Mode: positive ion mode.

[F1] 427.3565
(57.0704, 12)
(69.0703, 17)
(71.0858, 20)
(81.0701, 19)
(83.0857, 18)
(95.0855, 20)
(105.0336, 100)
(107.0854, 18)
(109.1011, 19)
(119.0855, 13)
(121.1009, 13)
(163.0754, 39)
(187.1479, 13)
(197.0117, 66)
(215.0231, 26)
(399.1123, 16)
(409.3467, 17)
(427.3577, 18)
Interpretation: Tentative composition C29H47O2+. Retention time: 5.3 min.
Peaks: 427.3577 C29H47O2+ precursor; 409.3467 C29H45O+ (loss of H2O); 187.1479 C14H19+; 163.0754 C10H11O2+; 121.1009 C9H13+; 119.0855 C9H11+; 109.1011 C8H13+; 107.0854 C8H11+; 105.0336 C7H5O+; 95.0855 C7H11+; 83.0857 C6H11+; 81.0701 C6H9+; 71.0858 C5H11+; 69.0703 C5H9+; 57.0704 C4H9+

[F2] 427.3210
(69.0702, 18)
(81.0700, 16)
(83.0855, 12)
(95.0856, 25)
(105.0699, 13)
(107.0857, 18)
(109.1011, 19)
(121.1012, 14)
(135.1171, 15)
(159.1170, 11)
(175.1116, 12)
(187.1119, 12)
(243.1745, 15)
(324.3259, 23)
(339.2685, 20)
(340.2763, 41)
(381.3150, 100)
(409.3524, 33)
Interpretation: Tentative composition C28H43O3+. Retention time: 6.4 min.
Peaks: 381.3150 C27H41O+ (loss of CH2O2); 340.2763 C24H36O+•; 339.2685 C24H35O+ (loss of C4H8O2); 243.1745 C17H23O+; 187.1119 C13H15O+; 175.1116 C12H15O+; 159.1170 C12H15+; 135.1171 C10H15+; 121.1012 C9H13+; 109.1011 C8H13+; 107.0857 C8H11+; 105.0699 C8H9+; 95.0856 C7H11+; 83.0855 C6H11+; 81.0700 C6H9+; 69.0702 C5H9+

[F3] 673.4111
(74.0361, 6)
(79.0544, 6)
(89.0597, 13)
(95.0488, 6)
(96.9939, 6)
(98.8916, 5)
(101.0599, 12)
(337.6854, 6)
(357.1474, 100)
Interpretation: By mass alone: 101.0599 C5H9O2+, 95.0488 C6H7O+, 89.0597 C4H9O2+, 79.0544 C6H7+. Tentative formulas, best first: C42H57O7+ 0.18; C30H61N2O14+ 0.13. Retention time: 5.0 min.

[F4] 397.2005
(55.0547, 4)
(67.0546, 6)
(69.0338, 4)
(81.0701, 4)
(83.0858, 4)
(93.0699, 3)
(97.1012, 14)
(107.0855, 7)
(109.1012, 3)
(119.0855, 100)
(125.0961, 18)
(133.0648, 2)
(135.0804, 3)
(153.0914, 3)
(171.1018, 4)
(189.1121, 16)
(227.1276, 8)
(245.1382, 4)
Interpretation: Tentative formulas, best first: C24H29O5+ 0.88; C16H33N2O7S+ 0.09. Assuming C24H29O5+: fragments: 245.1382 C12H21O5+, 227.1276 C12H19O4+, 189.1121 C9H17O4+, 125.0961 C8H13O+, 119.0855 C9H11+, 107.0855 C8H11+, 97.1012 C7H13+, 81.0701 C6H9+, 67.0546 C5H7+, 55.0547 C4H7+. Retention time: 4.7 min.

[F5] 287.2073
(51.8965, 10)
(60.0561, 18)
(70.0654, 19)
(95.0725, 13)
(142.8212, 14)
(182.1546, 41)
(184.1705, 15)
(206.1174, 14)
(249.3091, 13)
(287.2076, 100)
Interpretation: C13H27N4O3+; most likely C13H26N4O3 as [M+H]+. No structure assigned. Class: Carboxylic acids and derivatives. A better scan would help confirm this. Retention time: 1.0 min.
Peaks: 287.2076 C13H27N4O3+ precursor; 184.1705 C11H22NO+; 182.1546 C11H20NO+; 70.0654 C4H8N+

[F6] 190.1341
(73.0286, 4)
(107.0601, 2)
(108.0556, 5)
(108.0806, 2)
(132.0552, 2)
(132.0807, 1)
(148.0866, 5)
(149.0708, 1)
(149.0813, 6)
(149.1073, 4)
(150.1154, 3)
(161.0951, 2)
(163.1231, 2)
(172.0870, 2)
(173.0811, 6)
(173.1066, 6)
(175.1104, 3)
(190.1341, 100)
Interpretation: Tentative composition C11H16N3+. Retention time: 10.2 min.
Peaks: 190.1341 C11H16N3+ precursor; 175.1104 C10H13N3+•; 173.1066 C11H13N2+ (loss of NH3); 163.1231 C10H15N2+ (loss of HCN); 161.0951 C9H11N3+•; 150.1154 C9H14N2+•; 149.1073 C9H13N2+ (loss of C2H3N); 148.0866 C8H10N3+ (loss of C3H6); 132.0807 C9H10N+ (loss of C2H6N2); 132.0552 C7H6N3+ (loss of C4H10); 108.0806 C7H10N+ (loss of C4H6N2); 108.0556 C5H6N3+ (loss of C6H10); 107.0601 C6H7N2+ (loss of C5H9N)

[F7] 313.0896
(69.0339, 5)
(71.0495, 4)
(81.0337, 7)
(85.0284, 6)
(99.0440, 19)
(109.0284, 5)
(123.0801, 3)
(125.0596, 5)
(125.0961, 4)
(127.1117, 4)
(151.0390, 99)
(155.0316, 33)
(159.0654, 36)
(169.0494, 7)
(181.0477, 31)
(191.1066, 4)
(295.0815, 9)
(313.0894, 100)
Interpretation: Mass differences fit C5H8O4 to 181.0477. Tentative formulas, best first: C12H18NaO8+ 0.73. Top candidate: [M+Na]+ of C12H18O8. Assuming C12H18NaO8+: fragment formulas: 181.0477 C7H10NaO4+, 169.0494 C8H9O4+, 159.0654 C7H11O4+, 155.0316 C5H8NaO4+, 151.0390 C8H7O3+, 125.0596 C7H9O2+, 109.0284 C6H5O2+, 99.0440 C5H7O2+, 85.0284 C4H5O2+, 81.0337 C5H5O+, 71.0495 C4H7O+, 69.0339 C4H5O+. Retention time: 3.2 min.

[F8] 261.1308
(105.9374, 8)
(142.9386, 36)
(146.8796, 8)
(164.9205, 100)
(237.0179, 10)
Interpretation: The ion is C10H22NaO6+. Another ion of the same compound would help confirm this. Much of the strong signal is not assigned to this ion. Retention time: 0.7 min.

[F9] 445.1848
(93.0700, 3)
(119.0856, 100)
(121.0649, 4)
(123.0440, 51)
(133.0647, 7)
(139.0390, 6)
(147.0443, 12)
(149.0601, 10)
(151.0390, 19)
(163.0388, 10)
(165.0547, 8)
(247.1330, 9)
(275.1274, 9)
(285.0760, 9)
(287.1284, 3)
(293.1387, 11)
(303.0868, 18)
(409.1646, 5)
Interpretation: Tentative formulas, best first: C24H29O8+ 0.57. Assuming C24H29O8+: fragment formulas: 409.1646 C24H25O6+, 303.0868 C16H15O6+, 293.1387 C16H21O5+, 285.0760 C16H13O5+, 275.1274 C16H19O4+, 247.1330 C15H19O3+, 165.0547 C9H9O3+, 163.0388 C9H7O3+, 151.0390 C8H7O3+, 149.0601 C9H9O2+, 147.0443 C9H7O2+, 139.0390 C7H7O3+, 133.0647 C9H9O+, 123.0440 C7H7O2+, 121.0649 C8H9O+, 119.0856 C9H11+. Retention time: 3.9 min.

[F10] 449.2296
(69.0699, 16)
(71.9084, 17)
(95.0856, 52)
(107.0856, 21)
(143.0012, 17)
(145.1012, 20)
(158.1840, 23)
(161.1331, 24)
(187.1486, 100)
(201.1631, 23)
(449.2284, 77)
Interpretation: By mass alone: 161.1331 C12H17+, 145.1012 C11H13+, 107.0856 C8H11+, 95.0856 C7H11+, 69.0699 C5H9+. Tentative formulas, best first: C26H34NaO5+ 0.11. Retention time: 6.9 min.

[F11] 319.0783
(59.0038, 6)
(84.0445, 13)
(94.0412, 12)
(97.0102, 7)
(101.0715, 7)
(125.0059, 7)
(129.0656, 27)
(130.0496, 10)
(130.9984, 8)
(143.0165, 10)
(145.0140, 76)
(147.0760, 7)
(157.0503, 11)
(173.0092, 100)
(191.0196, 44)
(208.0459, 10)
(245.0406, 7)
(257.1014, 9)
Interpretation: Tentative composition C12H19N2O4S2+. Another ion of the same compound would help confirm this. Retention time: 0.5 min.
Peaks: 245.0406 C9H13N2O2S2+ (loss of C3H6O2); 208.0459 C7H14NO2S2+; 191.0196 C7H11O2S2+; 173.0092 C7H9OS2+; 157.0503 C7H9O4+; 147.0760 C5H11N2O3+; 145.0140 C6H9S2+; 143.0165 C6H7O2S+; 130.9984 C5H7S2+; 130.0496 C5H8NO3+; 129.0656 C5H9N2O2+; 125.0059 C6H5OS+; 101.0715 C4H9N2O+; 97.0102 C5H5S+; 94.0412 C6H6O+•; 84.0445 C4H6NO+

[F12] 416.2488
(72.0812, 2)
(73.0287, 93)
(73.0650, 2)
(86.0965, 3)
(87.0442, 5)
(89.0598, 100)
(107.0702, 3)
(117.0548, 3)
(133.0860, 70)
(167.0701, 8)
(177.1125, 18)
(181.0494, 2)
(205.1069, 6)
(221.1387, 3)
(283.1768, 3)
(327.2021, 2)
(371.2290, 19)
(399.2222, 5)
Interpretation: C17H38NO10+; most likely C17H34O10 as [M+NH4]+. No structure assigned. Class: Carboxylic acids and derivatives. Retention time: 2.6 min.
Peaks: 399.2222 C17H35O10+ (loss of NH3); 371.2290 C16H35O9+ (loss of CH3NO); 205.1069 C9H17O5+; 177.1125 C8H17O4+; 167.0701 C9H11O3+; 133.0860 C6H13O3+; 89.0598 C4H9O2+; 87.0442 C4H7O2+; 73.0287 C3H5O2+
Chance of each structure for C17H34O10 [M+NH4]+: O=COCCOCCOCCOCCOCCOCCOCCOCCO (in silico), p=0.21; not listed, p=0.79

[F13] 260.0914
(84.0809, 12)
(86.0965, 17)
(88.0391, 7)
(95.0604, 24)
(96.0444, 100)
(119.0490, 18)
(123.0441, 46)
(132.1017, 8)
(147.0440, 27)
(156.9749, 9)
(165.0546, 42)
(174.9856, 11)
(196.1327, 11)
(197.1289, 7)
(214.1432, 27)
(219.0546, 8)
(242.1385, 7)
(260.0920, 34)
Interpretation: C14H14NO4+; most likely C14H14NO4 as [M]+. No structure assigned. Retention time: 0.5 min.
Peaks: 260.0920 C14H14NO4+ precursor; 165.0546 C9H9O3+ (loss of C5H5NO); 147.0440 C9H7O2+; 123.0441 C7H7O2+; 119.0490 C8H7O+; 96.0444 C5H6NO+; 88.0391 C3H6NO2+
Chance of each structure for C14H14NO4 [M]+: O=C(O)C(Cc1ccc(O)cc1)[n+]1cccc(O)c1 (in silico), p=0.20; not listed, p=0.80

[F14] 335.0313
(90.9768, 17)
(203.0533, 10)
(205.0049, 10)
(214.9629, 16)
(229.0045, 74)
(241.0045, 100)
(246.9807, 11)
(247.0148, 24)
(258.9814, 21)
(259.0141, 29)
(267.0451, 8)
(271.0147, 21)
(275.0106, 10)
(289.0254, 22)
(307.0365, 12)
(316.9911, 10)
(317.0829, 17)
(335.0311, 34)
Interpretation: Mass differences fit CO to 307.0365, CH2O2 to 289.0254, CH2O2 + H2O to 271.0147. Retention time: 0.3 min.

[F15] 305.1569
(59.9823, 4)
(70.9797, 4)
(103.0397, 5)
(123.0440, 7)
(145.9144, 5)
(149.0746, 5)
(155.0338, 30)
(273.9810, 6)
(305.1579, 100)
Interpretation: The ion is C12H26NaO7+. Another ion of the same compound would help confirm this. Retention time: 1.7 min.

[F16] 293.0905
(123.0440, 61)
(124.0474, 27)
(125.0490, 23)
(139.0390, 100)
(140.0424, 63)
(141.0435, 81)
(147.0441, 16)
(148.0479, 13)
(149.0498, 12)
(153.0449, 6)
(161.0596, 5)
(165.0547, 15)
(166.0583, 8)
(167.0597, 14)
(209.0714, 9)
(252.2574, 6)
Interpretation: By mass alone: 139.0390 C7H7O3+, 123.0440 C7H7O2+. Retention time: 1.3 min.

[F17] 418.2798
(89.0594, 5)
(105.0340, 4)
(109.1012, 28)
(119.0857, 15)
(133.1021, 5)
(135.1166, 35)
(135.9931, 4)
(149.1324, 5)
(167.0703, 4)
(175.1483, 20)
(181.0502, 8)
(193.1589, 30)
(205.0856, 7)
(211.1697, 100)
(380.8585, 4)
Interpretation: C21H40NO7+; most likely C21H36O7 as [M+NH4]+. No structure assigned. Retention time: 3.0 min.
Peaks: 211.1697 C13H23O2+; 205.0856 C12H13O3+; 193.1589 C13H21O+; 181.0502 C9H9O4+; 175.1483 C13H19+; 167.0703 C9H11O3+; 149.1324 C11H17+; 135.1166 C10H15+; 133.1021 C10H13+; 119.0857 C9H11+; 109.1012 C8H13+; 89.0594 C4H9O2+

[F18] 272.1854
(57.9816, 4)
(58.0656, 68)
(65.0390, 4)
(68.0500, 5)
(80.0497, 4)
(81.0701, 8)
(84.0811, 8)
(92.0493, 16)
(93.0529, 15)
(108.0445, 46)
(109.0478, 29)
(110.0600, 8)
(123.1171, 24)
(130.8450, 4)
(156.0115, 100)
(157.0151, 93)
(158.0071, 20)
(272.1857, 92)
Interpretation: The ion is C14H26NO4+. A better scan would help confirm this. Retention time: 2.2 min.

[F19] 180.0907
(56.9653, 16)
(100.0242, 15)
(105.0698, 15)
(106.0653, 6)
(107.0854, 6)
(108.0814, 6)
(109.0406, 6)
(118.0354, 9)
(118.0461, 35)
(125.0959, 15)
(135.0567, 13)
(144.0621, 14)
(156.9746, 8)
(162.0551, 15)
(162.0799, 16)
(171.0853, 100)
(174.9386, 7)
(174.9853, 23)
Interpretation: Mass differences fit H2O to 162.0799. By mass alone: 108.0814 C7H10N+, 107.0854 C8H11+, 106.0653 C7H8N+, 105.0698 C8H9+. Retention time: 0.8 min.

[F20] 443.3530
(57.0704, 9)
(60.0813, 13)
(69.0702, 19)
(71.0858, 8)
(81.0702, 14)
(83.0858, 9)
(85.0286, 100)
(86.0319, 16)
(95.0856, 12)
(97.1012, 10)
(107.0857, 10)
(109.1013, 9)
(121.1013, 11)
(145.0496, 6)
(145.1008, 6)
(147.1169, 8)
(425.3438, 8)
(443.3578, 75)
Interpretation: By mass alone: 147.1169 C11H15+, 145.1008 C11H13+, 145.0496 C6H9O4+, 121.1013 C9H13+, 109.1013 C8H13+, 107.0857 C8H11+, 97.1012 C7H13+, 95.0856 C7H11+, 85.0286 C4H5O2+, 83.0858 C6H11+, 81.0702 C6H9+, 71.0858 C5H11+, 69.0702 C5H9+, 60.0813 C3H10N+, 57.0704 C4H9+. Commonly read as 85.0286 (the acylcarnitine marker), though other structures fit. Retention time: 5.2 min.

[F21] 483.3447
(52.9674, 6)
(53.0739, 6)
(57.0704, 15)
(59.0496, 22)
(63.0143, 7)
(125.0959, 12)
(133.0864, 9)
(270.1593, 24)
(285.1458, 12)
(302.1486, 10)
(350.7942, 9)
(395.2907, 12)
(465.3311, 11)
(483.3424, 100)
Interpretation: Tentative composition C26H47N2O6+. A better scan would help confirm this. Retention time: 6.6 min.
Peaks: 483.3424 C26H47N2O6+ precursor; 465.3311 C26H45N2O5+ (loss of H2O); 395.2907 C22H39N2O4+ (loss of C4H8O2); 125.0959 C8H13O+; 59.0496 C3H7O+; 57.0704 C4H9+

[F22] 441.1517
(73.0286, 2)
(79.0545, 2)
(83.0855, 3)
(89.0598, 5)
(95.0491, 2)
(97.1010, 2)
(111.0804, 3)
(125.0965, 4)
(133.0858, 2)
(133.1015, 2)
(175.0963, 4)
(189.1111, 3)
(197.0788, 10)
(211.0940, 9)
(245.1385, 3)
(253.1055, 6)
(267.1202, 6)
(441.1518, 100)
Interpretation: C22H26NaO8+; most likely C22H26O8 as [M+Na]+. No structure assigned. Retention time: 3.7 min.
Peaks: 441.1518 C22H26NaO8+ precursor; 267.1202 C12H20NaO5+; 253.1055 C11H18NaO5+; 245.1385 C12H21O5+; 211.0940 C9H16NaO4+; 197.0788 C8H14NaO4+; 175.0963 C8H15O4+; 133.1015 C10H13+; 133.0858 C6H13O3+; 125.0965 C8H13O+; 111.0804 C7H11O+; 97.1010 C7H13+; 95.0491 C6H7O+; 89.0598 C4H9O2+; 83.0855 C6H11+; 79.0545 C6H7+; 73.0286 C3H5O2+

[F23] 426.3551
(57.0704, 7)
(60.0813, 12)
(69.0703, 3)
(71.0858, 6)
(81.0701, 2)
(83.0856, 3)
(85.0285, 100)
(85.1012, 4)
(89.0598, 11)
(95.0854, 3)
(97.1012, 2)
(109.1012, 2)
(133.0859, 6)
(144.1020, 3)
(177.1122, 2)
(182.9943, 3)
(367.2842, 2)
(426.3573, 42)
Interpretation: By mass alone: 133.0859 C6H13O3+, 89.0598 C4H9O2+, 85.0285 C4H5O2+, 71.0858 C5H11+, 60.0813 C3H10N+, 57.0704 C4H9+. Commonly read as 85.0285 (the acylcarnitine marker), though other structures fit. Retention time: 5.9 min.

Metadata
Organism or sample type: Homo sapiens
MS platform: Q Exactive
Study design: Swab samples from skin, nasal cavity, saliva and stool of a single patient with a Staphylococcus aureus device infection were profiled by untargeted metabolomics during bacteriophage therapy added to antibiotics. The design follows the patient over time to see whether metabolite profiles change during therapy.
Extract: ethanol-water (1:1)
Clinical group: Staphylococcus aureus device infection
Material: skin swab
Method: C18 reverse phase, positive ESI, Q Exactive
Treatment: bacteriophage therapy with antibiotics
Time: day 7
Title: Bacteriophage
MassIVE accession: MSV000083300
